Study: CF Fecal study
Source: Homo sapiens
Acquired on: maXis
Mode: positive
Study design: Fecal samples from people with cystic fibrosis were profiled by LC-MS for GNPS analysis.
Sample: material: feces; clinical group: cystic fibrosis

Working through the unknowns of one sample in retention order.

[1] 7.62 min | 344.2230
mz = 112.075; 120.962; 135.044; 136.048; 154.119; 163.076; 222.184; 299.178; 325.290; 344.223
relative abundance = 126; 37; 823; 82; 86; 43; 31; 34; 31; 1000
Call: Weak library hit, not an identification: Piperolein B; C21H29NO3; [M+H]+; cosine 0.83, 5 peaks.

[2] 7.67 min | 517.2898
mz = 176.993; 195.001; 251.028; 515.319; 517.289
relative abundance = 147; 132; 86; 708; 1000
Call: Ion formula C24H47NaO8P+; adduct and structure open. This ion alone may not settle the call.

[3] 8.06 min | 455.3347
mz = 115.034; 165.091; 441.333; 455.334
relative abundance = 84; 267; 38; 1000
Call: Best ion formula, uncertain: C24H48NaO6+. This scan alone may not settle the call. Estimated probability 0.70.
Structure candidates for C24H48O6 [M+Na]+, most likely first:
- Octadecyl D-glucoside, CCCCCCCCCCCCCCCCCCOC1OC(CO)C(O)C(O)C1O 22%
- 3-(2,3-Dihydroxypropoxy)-2-hydroxypropyl stearate, CCCCCCCCCCCCCCCCCC(=O)OCC(O)COCC(O)CO 5%
- not listed 73%
Annotated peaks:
- 455.334 precursor
- 165.091 C10H13O2+

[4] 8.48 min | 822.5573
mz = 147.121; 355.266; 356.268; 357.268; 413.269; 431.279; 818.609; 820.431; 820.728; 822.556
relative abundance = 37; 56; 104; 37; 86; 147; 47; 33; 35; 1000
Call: Best ion formula, uncertain: C48H78NaO9+. The selected precursor is its M+1 isotope peak. Estimated probability 0.60.

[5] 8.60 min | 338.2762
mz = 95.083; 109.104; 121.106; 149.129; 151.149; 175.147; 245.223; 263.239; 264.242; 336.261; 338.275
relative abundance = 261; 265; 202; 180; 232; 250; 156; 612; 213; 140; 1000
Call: Best ion formula, uncertain: C21H37O3+. The selected precursor is its M+1 isotope peak.

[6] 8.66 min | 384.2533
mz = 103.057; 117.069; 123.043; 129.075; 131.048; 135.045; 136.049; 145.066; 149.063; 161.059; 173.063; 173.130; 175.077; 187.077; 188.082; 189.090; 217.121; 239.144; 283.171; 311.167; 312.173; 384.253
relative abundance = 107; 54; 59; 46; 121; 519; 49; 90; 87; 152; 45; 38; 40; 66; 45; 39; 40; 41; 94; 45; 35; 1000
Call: Ion formula C24H34NO3+; adduct and structure open. This scan alone may not settle the call. Estimated probability 0.98.
Annotated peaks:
- 384.253 precursor
- 239.144 C17H19O+ (loss of C7H15NO2)
- 217.121 C14H17O2+ (loss of C10H17NO)
- 189.090 C12H13O2+ (loss of C12H21NO)
- 161.059 C10H9O2+
- 145.066 C10H9O+
- 135.045 C8H7O2+
- 123.043 C7H7O2+
- 117.069 C9H9+

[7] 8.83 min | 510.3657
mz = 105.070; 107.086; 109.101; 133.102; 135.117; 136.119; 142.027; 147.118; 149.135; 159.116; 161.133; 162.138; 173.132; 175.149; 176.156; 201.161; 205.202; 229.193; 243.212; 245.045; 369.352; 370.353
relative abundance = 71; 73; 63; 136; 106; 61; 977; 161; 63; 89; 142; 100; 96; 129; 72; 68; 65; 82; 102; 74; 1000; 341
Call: Small ions: 173.132 C13H17+, 161.133 C12H17+, 135.117 C10H15+, 133.102 C10H13+, 109.101 C8H13+, 107.086 C8H11+, 105.070 C8H9+.

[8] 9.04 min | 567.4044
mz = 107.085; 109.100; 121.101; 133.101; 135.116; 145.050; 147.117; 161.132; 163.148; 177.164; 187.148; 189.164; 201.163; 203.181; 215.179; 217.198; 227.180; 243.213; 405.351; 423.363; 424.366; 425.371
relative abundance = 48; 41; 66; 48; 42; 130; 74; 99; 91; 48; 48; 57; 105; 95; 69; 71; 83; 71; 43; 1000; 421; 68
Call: Best ion formula, uncertain: C36H55O5+. Likely class: Prenol lipids. Estimated probability 0.88.
Structure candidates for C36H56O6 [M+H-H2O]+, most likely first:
- CC1=C(O)C(=O)CC(OC2CC(C)(C)CC3C4=CCC5C6(C)CCC(O)C(C)(CO)C6CCC5(C)C4(C)CCC23C)O1 14%
- not listed 86%
Annotated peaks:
- 423.363 C30H47O+ (loss of C6H8O4)
- 405.351 C30H45+ (loss of C6H10O5)
- 227.180 C17H23+
- 215.179 C16H23+
- 201.163 C15H21+
- 189.164 C14H21+
- 187.148 C14H19+
- 177.164 C13H21+
- 163.148 C12H19+
- 161.132 C12H17+
- 147.117 C11H15+
- 145.050 C6H9O4+
- 135.116 C10H15+
- 133.101 C10H13+
- 121.101 C9H13+
- 107.085 C8H11+

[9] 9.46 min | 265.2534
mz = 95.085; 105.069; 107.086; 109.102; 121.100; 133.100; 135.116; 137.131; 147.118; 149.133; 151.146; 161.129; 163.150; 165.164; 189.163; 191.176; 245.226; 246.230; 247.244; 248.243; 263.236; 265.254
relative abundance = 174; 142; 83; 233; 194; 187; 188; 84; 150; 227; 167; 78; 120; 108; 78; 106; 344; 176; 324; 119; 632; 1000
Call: Ion formula C18H33O+; adduct and structure open.

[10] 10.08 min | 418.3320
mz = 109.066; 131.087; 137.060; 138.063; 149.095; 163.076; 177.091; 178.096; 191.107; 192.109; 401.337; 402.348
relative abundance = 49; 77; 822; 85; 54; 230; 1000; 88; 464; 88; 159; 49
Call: Ion formula C26H44NO3+; adduct and structure open. This scan alone may not settle the call. Estimated probability 0.95.
Annotated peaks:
- 191.107 C12H15O2+
- 177.091 C11H13O2+
- 163.076 C10H11O2+
- 137.060 C8H9O2+

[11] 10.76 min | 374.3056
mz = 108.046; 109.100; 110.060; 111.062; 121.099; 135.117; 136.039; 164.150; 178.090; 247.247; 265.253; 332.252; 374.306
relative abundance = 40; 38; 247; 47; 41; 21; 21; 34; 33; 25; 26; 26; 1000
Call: Ion formula C24H40NO2+; adduct and structure open. This scan alone may not settle the call. Estimated probability 0.97.
Annotated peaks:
- 374.306 precursor
- 265.253 C18H33O+ (loss of C6H7NO)
- 136.039 C7H6NO2+
- 135.117 C10H15+
- 110.060 C6H8NO+
- 109.100 C8H13+

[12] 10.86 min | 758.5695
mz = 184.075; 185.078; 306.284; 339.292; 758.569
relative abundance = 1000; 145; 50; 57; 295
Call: Ion formula C42H81NO8P+; adduct and structure open. This scan alone may not settle the call.

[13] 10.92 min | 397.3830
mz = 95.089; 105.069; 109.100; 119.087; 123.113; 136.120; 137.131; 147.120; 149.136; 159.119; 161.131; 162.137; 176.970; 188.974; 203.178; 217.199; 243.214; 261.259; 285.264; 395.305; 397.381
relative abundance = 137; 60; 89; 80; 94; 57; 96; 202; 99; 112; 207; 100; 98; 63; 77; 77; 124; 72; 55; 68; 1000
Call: Best ion formula, uncertain: C29H49+.

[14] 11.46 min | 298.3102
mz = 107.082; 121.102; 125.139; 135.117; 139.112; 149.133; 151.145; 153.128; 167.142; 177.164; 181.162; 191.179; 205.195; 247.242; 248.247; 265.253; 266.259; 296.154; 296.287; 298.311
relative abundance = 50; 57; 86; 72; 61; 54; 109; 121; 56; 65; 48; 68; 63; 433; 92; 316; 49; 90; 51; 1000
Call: No confident match or formula.

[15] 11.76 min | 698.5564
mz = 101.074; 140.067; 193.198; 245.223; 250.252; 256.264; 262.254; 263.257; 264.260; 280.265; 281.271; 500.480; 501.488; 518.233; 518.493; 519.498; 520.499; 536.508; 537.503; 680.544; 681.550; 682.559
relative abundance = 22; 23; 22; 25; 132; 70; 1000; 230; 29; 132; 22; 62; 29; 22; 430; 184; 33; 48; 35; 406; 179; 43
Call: Ion formula C40H76NO8+; adduct and structure open.
